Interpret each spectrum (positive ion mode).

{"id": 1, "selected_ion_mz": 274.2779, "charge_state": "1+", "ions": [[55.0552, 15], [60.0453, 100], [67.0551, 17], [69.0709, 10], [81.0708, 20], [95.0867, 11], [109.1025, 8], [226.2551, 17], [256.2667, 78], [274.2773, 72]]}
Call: Precursor loses H2O to 256.2667. By mass alone: 67.0551 C5H7+, 60.0453 C2H6NO+. It comes off at 6.4 min.

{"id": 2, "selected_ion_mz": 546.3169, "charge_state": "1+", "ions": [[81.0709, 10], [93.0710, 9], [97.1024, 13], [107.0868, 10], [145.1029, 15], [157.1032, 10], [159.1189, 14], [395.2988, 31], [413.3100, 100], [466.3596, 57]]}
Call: Precursor loses SO3 to 466.3596. It comes off at 6.4 min.

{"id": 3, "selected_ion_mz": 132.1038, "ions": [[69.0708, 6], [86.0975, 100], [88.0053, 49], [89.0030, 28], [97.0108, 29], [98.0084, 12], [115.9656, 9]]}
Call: Precursor loses CH2O2 to 86.0975. By mass alone: 69.0708 C5H9+. It comes off at 6.5 min.

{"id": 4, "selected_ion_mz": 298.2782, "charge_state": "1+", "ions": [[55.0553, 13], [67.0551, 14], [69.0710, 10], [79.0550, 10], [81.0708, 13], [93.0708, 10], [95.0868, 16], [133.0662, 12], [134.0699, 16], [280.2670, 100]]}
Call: Precursor loses H2O to 280.2670. By mass alone: 93.0708 C7H9+, 81.0708 C6H9+, 79.0550 C6H7+, 67.0551 C5H7+. It comes off at 6.5 min.

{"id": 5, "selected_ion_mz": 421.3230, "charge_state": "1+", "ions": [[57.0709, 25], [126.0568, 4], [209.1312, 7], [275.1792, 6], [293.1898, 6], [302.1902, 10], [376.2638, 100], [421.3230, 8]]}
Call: Tentative formulas, best first: C28H41N2O+ 0.26. Precursor loses C2H7N to 376.2638. It comes off at 6.5 min.

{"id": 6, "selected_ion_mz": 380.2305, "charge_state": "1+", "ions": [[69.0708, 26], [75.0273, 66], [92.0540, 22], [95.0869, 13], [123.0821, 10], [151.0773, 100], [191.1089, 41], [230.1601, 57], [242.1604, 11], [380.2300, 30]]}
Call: By mass alone: 69.0708 C5H9+. It comes off at 6.5 min.

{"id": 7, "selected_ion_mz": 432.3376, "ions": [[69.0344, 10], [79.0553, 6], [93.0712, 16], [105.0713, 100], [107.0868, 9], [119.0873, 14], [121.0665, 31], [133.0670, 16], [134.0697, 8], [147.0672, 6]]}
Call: By mass alone: 69.0344 C4H5O+. It comes off at 6.5 min.

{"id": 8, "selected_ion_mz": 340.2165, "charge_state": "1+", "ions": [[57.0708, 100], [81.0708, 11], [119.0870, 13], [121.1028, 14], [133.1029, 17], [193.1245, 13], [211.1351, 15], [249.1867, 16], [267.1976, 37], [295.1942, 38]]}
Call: Precursor loses CH3NO to 295.1942. It comes off at 6.5 min.

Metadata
Organism or sample type: Mus musculus
Acquired on: Q Exactive
Dataset: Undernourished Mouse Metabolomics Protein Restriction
